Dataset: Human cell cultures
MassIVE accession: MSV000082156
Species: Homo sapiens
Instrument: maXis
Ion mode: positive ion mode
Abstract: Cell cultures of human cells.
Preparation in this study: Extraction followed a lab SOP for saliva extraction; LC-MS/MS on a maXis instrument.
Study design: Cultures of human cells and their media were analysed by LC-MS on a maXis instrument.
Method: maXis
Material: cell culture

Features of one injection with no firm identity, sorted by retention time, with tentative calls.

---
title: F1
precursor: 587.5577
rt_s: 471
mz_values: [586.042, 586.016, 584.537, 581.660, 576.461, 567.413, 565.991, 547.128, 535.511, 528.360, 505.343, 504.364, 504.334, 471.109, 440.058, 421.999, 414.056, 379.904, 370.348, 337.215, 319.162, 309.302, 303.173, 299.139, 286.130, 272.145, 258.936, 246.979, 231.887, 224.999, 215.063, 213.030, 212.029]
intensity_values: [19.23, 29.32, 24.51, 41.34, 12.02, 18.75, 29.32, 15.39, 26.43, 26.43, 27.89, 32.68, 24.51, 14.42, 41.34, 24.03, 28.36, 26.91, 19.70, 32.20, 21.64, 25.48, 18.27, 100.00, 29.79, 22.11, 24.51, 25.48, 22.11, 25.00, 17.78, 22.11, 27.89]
Tentative composition C36H72N2NaO2+. Another ion of the same compound would help confirm this.

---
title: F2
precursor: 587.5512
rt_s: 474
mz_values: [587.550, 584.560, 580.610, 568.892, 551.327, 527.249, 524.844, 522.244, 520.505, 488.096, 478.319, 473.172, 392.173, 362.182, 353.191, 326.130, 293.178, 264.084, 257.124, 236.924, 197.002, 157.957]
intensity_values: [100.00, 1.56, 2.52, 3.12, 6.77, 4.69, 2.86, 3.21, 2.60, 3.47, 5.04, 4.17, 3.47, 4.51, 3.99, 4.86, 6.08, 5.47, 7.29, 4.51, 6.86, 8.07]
Tentative composition C36H72N2NaO2+. Another ion of the same compound would help confirm this.

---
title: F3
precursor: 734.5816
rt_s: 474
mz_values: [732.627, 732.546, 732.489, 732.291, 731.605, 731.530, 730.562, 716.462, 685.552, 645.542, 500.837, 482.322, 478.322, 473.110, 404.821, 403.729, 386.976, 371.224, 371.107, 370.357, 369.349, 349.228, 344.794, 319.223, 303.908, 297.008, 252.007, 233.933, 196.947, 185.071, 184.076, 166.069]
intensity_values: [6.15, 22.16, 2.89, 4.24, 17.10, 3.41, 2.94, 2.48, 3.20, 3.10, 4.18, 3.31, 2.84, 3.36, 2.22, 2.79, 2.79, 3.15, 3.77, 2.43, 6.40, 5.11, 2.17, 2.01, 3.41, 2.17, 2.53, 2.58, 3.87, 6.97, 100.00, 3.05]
Tentative composition C40H81NO8P+. Class: Glycerophospholipids. (p = 0.86)
